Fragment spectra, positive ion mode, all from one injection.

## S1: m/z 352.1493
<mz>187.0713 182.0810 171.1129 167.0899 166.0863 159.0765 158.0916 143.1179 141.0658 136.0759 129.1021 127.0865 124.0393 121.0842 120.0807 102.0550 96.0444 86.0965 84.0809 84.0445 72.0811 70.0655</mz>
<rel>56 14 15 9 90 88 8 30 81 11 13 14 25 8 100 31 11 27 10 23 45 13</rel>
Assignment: Tentatively Gly-Glu-Phe, NCC(=O)NC(CCC(=O)O)C(=O)NC(Cc1ccccc1)C(=O)O or a related isomer (C16H21N3O6, [M+H]+). Likely class: Carboxylic acids and derivatives. tR 80 s.
Candidates for C16H21N3O6 [M+H]+, with the chance of each: Gly-Glu-Phe, NCC(=O)NC(CCC(=O)O)C(=O)NC(Cc1ccccc1)C(=O)O: 0.65; Glu-Gly-Phe, NC(CCC(=O)O)C(=O)NCC(=O)NC(Cc1ccccc1)C(=O)O: 0.04; something else: 0.31

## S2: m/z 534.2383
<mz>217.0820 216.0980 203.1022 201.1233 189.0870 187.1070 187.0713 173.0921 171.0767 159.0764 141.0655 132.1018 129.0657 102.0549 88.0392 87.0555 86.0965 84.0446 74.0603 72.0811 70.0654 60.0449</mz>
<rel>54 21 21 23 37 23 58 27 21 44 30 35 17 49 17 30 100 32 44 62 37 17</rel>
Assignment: Main product ions: 86.0965 C5H12N+, 72.0811 C4H10N+. Likely formula C21H35N5O11 ([M+H]+, ion C21H36N5O11+). tR 80 s.

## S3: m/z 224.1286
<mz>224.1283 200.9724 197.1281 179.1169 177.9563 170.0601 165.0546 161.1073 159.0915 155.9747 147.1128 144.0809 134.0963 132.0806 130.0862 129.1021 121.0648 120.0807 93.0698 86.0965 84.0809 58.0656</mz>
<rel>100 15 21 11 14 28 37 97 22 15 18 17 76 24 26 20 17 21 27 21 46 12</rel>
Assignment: Losses from the precursor: C3H9N to 165.0546. Tentative composition C12H18NO3+. This scan alone may not settle the call. tR 80 s.

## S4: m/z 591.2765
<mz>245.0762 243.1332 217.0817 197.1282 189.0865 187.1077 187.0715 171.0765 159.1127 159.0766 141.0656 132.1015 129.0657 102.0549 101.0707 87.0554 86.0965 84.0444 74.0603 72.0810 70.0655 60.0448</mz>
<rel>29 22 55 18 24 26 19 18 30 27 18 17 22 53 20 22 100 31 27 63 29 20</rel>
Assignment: Fragments with one fitting formula: 102.0549 C4H8NO2+, 86.0965 C5H12N+, 72.0810 C4H10N+. Possible markers: 86.0965 (leucine or isoleucine immonium). tR 80 s.

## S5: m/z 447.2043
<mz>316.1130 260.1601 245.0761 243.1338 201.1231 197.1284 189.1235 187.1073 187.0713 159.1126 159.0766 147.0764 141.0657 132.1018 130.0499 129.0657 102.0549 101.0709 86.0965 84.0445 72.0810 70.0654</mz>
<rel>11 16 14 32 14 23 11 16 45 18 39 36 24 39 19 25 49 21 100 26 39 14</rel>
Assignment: Likely formula C18H30N4O9 ([M+H]+, ion C18H31N4O9+). This scan alone may not settle the call. tR 80 s.

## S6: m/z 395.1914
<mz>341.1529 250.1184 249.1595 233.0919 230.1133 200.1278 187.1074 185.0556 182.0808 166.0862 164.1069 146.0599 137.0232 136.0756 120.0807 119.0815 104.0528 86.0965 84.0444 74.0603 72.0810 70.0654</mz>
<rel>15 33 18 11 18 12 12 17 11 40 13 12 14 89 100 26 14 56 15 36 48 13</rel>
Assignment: Tentatively Gln-Thr-Phe, CC(O)C(NC(=O)C(N)CCC(N)=O)C(=O)NC(Cc1ccccc1)C(=O)O or a related isomer (C18H26N4O6, [M+H]+). This scan alone may not settle the call. tR 81 s.
Candidates for C18H26N4O6 [M+H]+, with the chance of each: Gln-Thr-Phe, CC(O)C(NC(=O)C(N)CCC(N)=O)C(=O)NC(Cc1ccccc1)C(=O)O: 0.56; something else: 0.44

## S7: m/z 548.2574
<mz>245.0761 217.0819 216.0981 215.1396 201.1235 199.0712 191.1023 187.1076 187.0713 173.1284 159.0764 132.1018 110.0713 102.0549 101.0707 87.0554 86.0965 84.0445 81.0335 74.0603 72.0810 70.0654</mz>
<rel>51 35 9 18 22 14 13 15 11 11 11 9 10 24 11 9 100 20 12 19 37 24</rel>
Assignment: Peaks explained: 245.0761 C9H13N2O6+, 86.0965 C5H12N+, 72.0810 C4H10N+. Likely formula C22H37N5O11 ([M+H]+, ion C22H38N5O11+). tR 81 s.

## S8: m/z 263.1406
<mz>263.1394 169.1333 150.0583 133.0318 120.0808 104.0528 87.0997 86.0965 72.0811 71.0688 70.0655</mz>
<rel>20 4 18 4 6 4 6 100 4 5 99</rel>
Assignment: Fragment formulas: 86.0965 C5H12N+, 70.0655 C4H8N+. Likely formula C11H22N2O3S ([M+H]+, ion C11H23N2O3S+). Likely class: Carboxylic acids and derivatives. tR 81 s.
Candidates for C11H22N2O3S [M+H]+, with the chance of each: Leu-met, CSCCC(NC(=O)C(N)CC(C)C)C(=O)O: 0.17; H-Ile-Met-OH, CCC(C)C(N)C(=O)NC(CCSC)C(=O)O: 0.07; something else: 0.76

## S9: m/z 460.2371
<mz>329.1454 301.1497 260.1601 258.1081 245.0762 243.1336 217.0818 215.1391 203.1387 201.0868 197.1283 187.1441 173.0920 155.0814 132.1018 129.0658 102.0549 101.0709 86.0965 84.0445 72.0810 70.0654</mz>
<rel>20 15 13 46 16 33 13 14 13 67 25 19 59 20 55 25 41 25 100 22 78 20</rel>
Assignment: Likely formula C19H33N5O8 ([M+H]+, ion C19H34N5O8+). This scan alone may not settle the call. tR 82 s.

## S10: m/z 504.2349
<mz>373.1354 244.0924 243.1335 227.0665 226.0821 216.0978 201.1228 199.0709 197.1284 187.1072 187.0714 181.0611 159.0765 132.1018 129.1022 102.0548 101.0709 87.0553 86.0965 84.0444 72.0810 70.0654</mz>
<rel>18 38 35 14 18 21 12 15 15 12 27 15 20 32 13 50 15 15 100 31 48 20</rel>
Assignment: Fragments with one fitting formula: 102.0548 C4H8NO2+, 86.0965 C5H12N+, 72.0810 C4H10N+. Possible markers: 86.0965 (leucine or isoleucine immonium). tR 82 s.

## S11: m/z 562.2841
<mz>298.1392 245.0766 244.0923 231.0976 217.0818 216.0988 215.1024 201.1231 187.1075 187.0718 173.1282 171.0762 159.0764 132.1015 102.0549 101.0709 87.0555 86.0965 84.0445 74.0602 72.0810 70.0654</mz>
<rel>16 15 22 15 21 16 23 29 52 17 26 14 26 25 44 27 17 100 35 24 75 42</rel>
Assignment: Fragments with one fitting formula: 102.0549 C4H8NO2+, 86.0965 C5H12N+, 72.0810 C4H10N+. Possible markers: 86.0965 (leucine or isoleucine immonium). tR 82 s.

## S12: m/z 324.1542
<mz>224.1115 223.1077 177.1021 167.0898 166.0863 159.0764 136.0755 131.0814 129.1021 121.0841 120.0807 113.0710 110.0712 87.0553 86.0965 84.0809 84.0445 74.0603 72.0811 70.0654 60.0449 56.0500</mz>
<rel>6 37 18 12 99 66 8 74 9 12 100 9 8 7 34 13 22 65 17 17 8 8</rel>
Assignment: Assigned ions: 166.0863 C9H12NO2+, 159.0764 C6H11N2O3+, 131.0814 C5H11N2O2+, 74.0603 C3H8NO+. Likely Thr-Gly-Phe, CC(O)C(N)C(=O)NCC(=O)NC(Cc1ccccc1)C(=O)O or a close isomer (C15H21N3O5, [M+H]+). Likely class: Polypeptides. tR 83 s.
Candidates for C15H21N3O5 [M+H]+, with the chance of each: Thr-Gly-Phe, CC(O)C(N)C(=O)NCC(=O)NC(Cc1ccccc1)C(=O)O: 0.74; something else: 0.26

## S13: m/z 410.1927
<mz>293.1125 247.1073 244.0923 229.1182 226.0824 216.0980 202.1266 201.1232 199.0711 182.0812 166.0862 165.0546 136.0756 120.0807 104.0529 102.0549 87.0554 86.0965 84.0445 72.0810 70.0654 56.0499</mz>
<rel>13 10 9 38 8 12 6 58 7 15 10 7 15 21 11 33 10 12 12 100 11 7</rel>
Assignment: Fragment formulas: 229.1182 C10H17N2O4+, 201.1232 C9H17N2O3+, 102.0549 C4H8NO2+, 72.0810 C4H10N+. Tentatively Glu-Val-Tyr, CC(C)C(NC(=O)C(N)CCC(=O)O)C(=O)NC(Cc1ccc(O)cc1)C(=O)O or a related isomer (C19H27N3O7, [M+H]+). tR 83 s.
Candidates for C19H27N3O7 [M+H]+, with the chance of each: Val-Glu-Tyr, CC(C)C(N)C(=O)NC(CCC(=O)O)C(=O)NC(Cc1ccc(O)cc1)C(=O)O: 0.15; Glu-Val-Tyr, CC(C)C(NC(=O)C(N)CCC(=O)O)C(=O)NC(Cc1ccc(O)cc1)C(=O)O: 0.09; something else: 0.76

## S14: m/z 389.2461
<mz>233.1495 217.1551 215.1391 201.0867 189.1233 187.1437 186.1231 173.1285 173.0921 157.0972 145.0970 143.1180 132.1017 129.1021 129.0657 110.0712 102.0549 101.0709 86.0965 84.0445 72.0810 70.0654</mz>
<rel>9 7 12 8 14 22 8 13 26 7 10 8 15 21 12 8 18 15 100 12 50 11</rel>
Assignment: Fragments with one fitting formula: 102.0549 C4H8NO2+, 86.0965 C5H12N+, 72.0810 C4H10N+. Possible markers: 86.0965 (leucine or isoleucine immonium). Ranked ion formulas (unconfirmed): C19H37N2O4S+, score 0.32. tR 83 s.

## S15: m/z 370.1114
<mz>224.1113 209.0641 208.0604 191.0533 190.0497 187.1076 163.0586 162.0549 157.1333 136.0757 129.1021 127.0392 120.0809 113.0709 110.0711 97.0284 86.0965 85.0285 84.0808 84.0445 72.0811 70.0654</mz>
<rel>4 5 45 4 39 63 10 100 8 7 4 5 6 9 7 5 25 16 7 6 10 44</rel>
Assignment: Losses from the precursor: C6H10O5 to 208.0604, C6H12O6 to 190.0497. Likely formula C16H19NO9 ([M+H]+, ion C16H20NO9+). This scan alone may not settle the call. tR 83 s.
Candidates for C16H19NO9 [M+H]+, with the chance of each: 7-hydroxy-2-oxindole-3-acetic acid beta-glucoside, O=C(O)CC1C(=O)Nc2c(OC3OC(CO)C(O)C(O)C3O)cccc21: 0.12; something else: 0.88

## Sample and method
Species: Mus musculus
Instrument: Q Exactive
Strain: C57BL/6N
Method: C18 UHPLC, Q Exactive, positive mode
Material: feces
Study: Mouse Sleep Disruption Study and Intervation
Tags: Sleep Disruption
